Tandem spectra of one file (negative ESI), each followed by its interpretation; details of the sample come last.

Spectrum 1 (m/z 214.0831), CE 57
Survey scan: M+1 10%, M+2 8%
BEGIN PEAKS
58.001 ... 81
111.019 ... 157 "C4H3N2O2-"
127.050 ... 87 "C5H7N2O2- (C3H5NO2 lost)"
131.902 ... 97
153.030 ... 124 "C6H5N2O3- (C2H7NO lost)"
170.057 ... 1000 "C6H8N3O3- (C2H4O lost)"
END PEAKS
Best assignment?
Likely formula C8H13N3O4 ([M-H]-, ion C8H12N3O4-). Confidence 0.83. It comes off at 2.0 min.

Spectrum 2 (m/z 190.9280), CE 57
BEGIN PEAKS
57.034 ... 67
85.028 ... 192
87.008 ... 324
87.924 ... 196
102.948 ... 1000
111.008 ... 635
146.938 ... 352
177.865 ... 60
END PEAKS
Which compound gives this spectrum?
Likely inorganic or metal-containing ion. Confidence 0.80. It comes off at 2.0 min.

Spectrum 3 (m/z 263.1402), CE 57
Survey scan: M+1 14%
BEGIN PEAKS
116.071 ... 169 "C5H10NO2-"
127.087 ... 103 "C6H11N2O-"
189.133 ... 48
260.170 ... 55
263.140 ... 1000 "C14H19N2O3- (precursor)"
END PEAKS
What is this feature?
Tentatively Phenylalanylvaline, CC(C)C(NC(=O)C(N)Cc1ccccc1)C(=O)O or a related isomer (C14H20N2O3, [M-H]-). Class: Carboxylic acids and derivatives. Confidence 0.54. It comes off at 2.0 min.
Candidates for C14H20N2O3 [M-H]-, with the chance of each: Phenylalanylvaline, CC(C)C(NC(=O)C(N)Cc1ccccc1)C(=O)O (42%) | none of these (58%)

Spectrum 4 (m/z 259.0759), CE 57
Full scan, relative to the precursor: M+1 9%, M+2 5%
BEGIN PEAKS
82.029 ... 116 "C4H4NO-"
143.117 ... 46 "C7H15N2O-"
167.082 ... 296 "C8H11N2O2- (C2H4O2S lost)"
211.071 ... 76 "C9H11N2O4- (CH4S lost)"
215.086 ... 229 "C9H15N2O2S- (CO2 lost)"
259.076 ... 1000 "C10H15N2O4S- (precursor)"
END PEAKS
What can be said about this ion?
[M-H]- of C10H16N2O4S; probably PyroGlu-Met, CSCCC(NC(=O)C1CCC(=O)N1)C(=O)O or a near isomer. Confidence 0.71. It comes off at 2.0 min.
Candidates for C10H16N2O4S [M-H]-, with the chance of each: PyroGlu-Met, CSCCC(NC(=O)C1CCC(=O)N1)C(=O)O (71%) | none of these (29%)

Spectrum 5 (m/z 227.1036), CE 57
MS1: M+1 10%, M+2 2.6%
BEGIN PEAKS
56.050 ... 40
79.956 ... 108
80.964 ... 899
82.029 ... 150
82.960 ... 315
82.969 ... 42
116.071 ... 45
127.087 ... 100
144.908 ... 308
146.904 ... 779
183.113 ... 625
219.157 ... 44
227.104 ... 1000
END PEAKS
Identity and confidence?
Composition C10H15N2O4-; not identified further. Some main peaks are unassigned, so the spectrum may be mixed. It comes off at 2.1 min.

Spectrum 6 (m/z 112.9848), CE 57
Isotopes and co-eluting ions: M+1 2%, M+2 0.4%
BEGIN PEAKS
68.995 ... 1000 "CF3- (CO2 lost)"
112.985 ... 47 "C2F3O2- (precursor)"
END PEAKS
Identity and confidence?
[M-H]- of C2HF3O2, probably Trifluoroacetic acid, O=C(O)C(F)(F)F. Class: Carboxylic acids and derivatives. A better scan would help confirm this. Confidence 0.77. It comes off at 2.1 min.
Candidates for C2HF3O2 [M-H]-, with the chance of each: Trifluoroacetic acid, O=C(O)C(F)(F)F (77%) | none of these (23%)

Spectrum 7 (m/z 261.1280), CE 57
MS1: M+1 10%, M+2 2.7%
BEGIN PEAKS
79.956 ... 33
80.964 ... 281 "HO3S-"
82.029 ... 26 "C4H4NO-"
102.876 ... 30
104.944 ... 25
130.086 ... 173 "C6H12NO2-"
145.006 ... 28 "C4H5N2O2S-"
154.888 ... 26
167.082 ... 58 "C8H11N2O2- (C3H10OS lost)"
217.080 ... 35
248.221 ... 27
261.128 ... 1000 "C11H21N2O3S- (precursor)"
END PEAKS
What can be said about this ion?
Best ion formula, uncertain: C11H21N2O3S-. Confidence 0.64. It comes off at 2.1 min.
Candidates for C11H22N2O3S [M-H]-, with the chance of each: methionylisoleucine, CCC(C)C(NC(=O)C(N)CCSC)C(=O)O (15%) | Met-Leu, CSCCC(N)C(=O)NC(CC(C)C)C(=O)O (7%) | none of these (78%)

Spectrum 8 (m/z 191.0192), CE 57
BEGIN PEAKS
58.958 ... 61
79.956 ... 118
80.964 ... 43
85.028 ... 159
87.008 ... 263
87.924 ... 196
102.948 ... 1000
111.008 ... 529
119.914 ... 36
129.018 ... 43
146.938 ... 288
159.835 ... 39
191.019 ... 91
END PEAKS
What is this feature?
Composition C6H7O7-; not identified further. Some main peaks are unassigned, so the spectrum may be mixed. The spectrum may be mixed. It comes off at 2.1 min.

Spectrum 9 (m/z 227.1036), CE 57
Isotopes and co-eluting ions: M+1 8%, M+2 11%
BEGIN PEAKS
82.029 ... 100 "C4H4NO-"
93.117 ... 64
112.985 ... 87
183.114 ... 505 "C9H15N2O2- (CO2 lost)"
227.103 ... 1000 "C10H15N2O4- (precursor)"
END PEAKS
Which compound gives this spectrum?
Tentatively Pyroglutamylvaline, CC(C)C(NC(=O)C1CCC(=O)N1)C(=O)O or a related isomer (C10H16N2O4, [M-H]-). Class: Carboxylic acids and derivatives. A better scan would help confirm this. Confidence 0.57. It comes off at 2.1 min.
Candidates for C10H16N2O4 [M-H]-, with the chance of each: Pyroglutamylvaline, CC(C)C(NC(=O)C1CCC(=O)N1)C(=O)O (57%) | CC(C)C(N)C(=O)N1C(=O)CCC1C(=O)O (3%) | 2-[(5-oxopyrrolidine-2-carbonyl)amino]pentanoic acid, CCCC(NC(=O)C1CCC(=O)N1)C(=O)O (3%) | none of these (37%)

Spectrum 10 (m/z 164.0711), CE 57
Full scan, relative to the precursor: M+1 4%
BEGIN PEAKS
59.893 ... 85
72.008 ... 376 "C2H2NO2- (C7H8 lost)"
79.056 ... 114 "C6H7- (C3H3NO2 lost)"
146.019 ... 89
147.045 ... 1000 "C9H7O2- (NH3 lost)"
164.071 ... 767 "C9H10NO2- (precursor)"
END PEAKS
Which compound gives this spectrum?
Tentatively Phenylalanine, NC(Cc1ccccc1)C(=O)O or a related isomer (C9H11NO2, [M-H]-). Confidence 0.52. It comes off at 2.1 min.
Candidates for C9H11NO2 [M-H]-, with the chance of each: Phenylalanine, NC(Cc1ccccc1)C(=O)O (41%) | none of these (59%)

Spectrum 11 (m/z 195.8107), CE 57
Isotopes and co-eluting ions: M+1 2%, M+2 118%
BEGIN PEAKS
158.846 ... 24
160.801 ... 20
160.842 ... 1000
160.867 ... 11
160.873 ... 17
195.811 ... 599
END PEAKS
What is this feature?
Likely inorganic or metal-containing ion. A better scan would help confirm this. Confidence 0.78. It comes off at 2.2 min.

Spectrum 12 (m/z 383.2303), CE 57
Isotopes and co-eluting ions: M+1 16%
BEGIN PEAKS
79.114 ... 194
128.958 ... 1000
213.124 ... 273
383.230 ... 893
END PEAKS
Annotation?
Composition C18H31N4O5-; not identified further. A better scan would help confirm this. Some main peaks are unassigned, so the spectrum may be mixed. It comes off at 2.3 min.

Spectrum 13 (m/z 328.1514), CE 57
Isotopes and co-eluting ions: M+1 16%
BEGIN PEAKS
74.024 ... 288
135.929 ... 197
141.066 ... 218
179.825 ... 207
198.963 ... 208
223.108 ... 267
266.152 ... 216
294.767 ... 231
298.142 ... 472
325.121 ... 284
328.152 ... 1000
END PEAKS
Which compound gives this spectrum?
Best ion formula, uncertain: C14H22N3O6-. A better scan would help confirm this. It comes off at 2.3 min.

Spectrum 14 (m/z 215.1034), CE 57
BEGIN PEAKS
59.013 ... 100 "C2H3O2-"
71.013 ... 67 "C3H3O2-"
71.049 ... 51 "C4H7O-"
74.024 ... 436 "C2H4NO2-"
89.024 ... 145 "C3H5O3-"
114.092 ... 441 "C6H12NO-"
116.071 ... 226 "C5H10NO2- (C4H5NO2 lost)"
125.024 ... 79 "C6H5O3- (C3H10N2O lost)"
136.950 ... 56
141.102 ... 81 "C7H13N2O- (C2H2O3 lost)"
149.869 ... 55
158.081 ... 119 "C7H12NO3- (C2H3NO lost)"
171.078 ... 256 "C7H11N2O3- (C2H4O lost)"
171.150 ... 197
179.057 ... 64
215.104 ... 1000 "C9H15N2O4- (precursor)"
END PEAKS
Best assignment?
Likely formula C9H16N2O4 ([M-H]-, ion C9H15N2O4-). Confidence 0.87. The spectrum may be mixed. It comes off at 2.4 min.

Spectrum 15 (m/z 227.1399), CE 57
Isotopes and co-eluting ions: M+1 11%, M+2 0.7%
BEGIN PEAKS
82.065 ... 26 "C5H8N-"
113.035 ... 43 "C4H5N2O2-"
114.055 ... 363 "C5H8NO2-"
183.150 ... 47 "C10H19N2O- (CO2 lost)"
227.140 ... 1000 "C11H19N2O3- (precursor)"
END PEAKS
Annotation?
[M-H]- of C11H20N2O3; probably Leucylproline, CC(C)CC(N)C(=O)N1CCCC1C(=O)O or a near isomer. Confidence 0.74. It comes off at 2.4 min.
Candidates for C11H20N2O3 [M-H]-, with the chance of each: Leucylproline, CC(C)CC(N)C(=O)N1CCCC1C(=O)O (74%) | H-Ile-Pro-OH, CCC(C)C(N)C(=O)N1CCCC1C(=O)O (8%) | none of these (18%)

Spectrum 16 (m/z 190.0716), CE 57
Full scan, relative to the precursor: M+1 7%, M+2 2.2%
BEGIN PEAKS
58.029 ... 81 "C2H4NO-"
74.024 ... 159 "C2H4NO2-"
84.044 ... 51 "C4H6NO-"
102.055 ... 320 "C4H8NO2- (C3H4O3 lost)"
110.024 ... 42 "C5H4NO2- (C2H8O3 lost)"
128.035 ... 53 "C5H6NO3- (C2H6O2 lost)"
146.045 ... 1000 "C5H8NO4- (C2H4O lost)"
190.072 ... 211 "C7H12NO5- (precursor)"
END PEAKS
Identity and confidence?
[M-H]- of C7H13NO5; best candidate, uncertain: N-lactoylthreonine, CC(O)C(=O)NC(C(=O)O)C(C)O. Confidence 0.67. It comes off at 2.4 min.
Candidates for C7H13NO5 [M-H]-, with the chance of each: N-lactoylthreonine, CC(O)C(=O)NC(C(=O)O)C(C)O (67%) | none of these (33%)

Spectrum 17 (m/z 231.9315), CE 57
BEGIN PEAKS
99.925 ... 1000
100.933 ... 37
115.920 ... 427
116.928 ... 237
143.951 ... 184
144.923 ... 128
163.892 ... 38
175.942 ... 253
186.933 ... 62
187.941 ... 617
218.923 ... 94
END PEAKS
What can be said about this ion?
Likely inorganic or metal-containing ion. Confidence 0.80. It comes off at 2.5 min.

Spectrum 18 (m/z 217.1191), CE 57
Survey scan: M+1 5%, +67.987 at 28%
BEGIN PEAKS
73.040 ... 97 "C2H5N2O-"
130.087 ... 812 "C6H12NO2- (C3H5NO2 lost)"
143.119 ... 167 "C7H15N2O- (C2H2O3 lost)"
187.109 ... 958 "C8H15N2O3- (CH2O lost)"
217.119 ... 1000 "C9H17N2O4- (precursor)"
END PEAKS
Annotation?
[M-H]- of C9H18N2O4; probably Serylleucine, CC(C)CC(NC(=O)C(N)CO)C(=O)O or a near isomer. Confidence 0.72. It comes off at 2.5 min.
Candidates for C9H18N2O4 [M-H]-, with the chance of each: Serylleucine, CC(C)CC(NC(=O)C(N)CO)C(=O)O (39%) | Ser-Ile, CCC(C)C(NC(=O)C(N)CO)C(=O)O (12%) | none of these (49%)

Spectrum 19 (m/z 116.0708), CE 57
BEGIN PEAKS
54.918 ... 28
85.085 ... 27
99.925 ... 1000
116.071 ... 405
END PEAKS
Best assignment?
Best ion formula, uncertain: C5H10NO2-. The spectrum may be mixed. It comes off at 2.6 min.

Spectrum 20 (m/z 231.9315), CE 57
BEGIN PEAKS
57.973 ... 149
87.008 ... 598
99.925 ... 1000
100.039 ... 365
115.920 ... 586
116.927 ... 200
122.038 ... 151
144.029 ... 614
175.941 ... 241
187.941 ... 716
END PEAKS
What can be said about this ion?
Likely inorganic or metal-containing ion. A better scan would help confirm this. Confidence 0.78. It comes off at 2.6 min.

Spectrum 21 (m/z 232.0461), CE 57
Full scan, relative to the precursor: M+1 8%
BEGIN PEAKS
72.045 ... 149 "C3H6NO-"
87.008 ... 946 "C3H3O3-"
99.925 ... 1000
100.040 ... 598 "C4H6NO2-"
104.939 ... 80
115.920 ... 441
116.928 ... 293
126.055 ... 124 "C6H8NO2-"
143.951 ... 156
144.030 ... 993 "C5H6NO4- (C3H4O3 lost)"
144.923 ... 135
170.046 ... 107 "C7H8NO4- (CH2O3 lost)"
175.941 ... 249
187.941 ... 652
214.035 ... 302 "C8H8NO6- (H2O lost)"
218.924 ... 85
224.805 ... 85
232.046 ... 646 "C8H10NO7- (precursor)"
END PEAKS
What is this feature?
Likely formula C8H11NO7 ([M-H]-, ion C8H10NO7-). Confidence 0.98. It comes off at 2.6 min.

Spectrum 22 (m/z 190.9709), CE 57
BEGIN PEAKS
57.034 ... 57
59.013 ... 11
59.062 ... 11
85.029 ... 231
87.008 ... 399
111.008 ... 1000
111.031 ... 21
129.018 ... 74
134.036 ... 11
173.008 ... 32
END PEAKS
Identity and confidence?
Not annotated. The spectrum may be mixed. It comes off at 2.7 min.

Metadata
Instrument: Thermo Q Exactive HF hybrid Orbitrap
Medium: Brain Heart Infusion
Dose: 20 µM
Treatment: Enalaprilmaleate
Run type: medium control
Material: bacterial growth medium
Sample: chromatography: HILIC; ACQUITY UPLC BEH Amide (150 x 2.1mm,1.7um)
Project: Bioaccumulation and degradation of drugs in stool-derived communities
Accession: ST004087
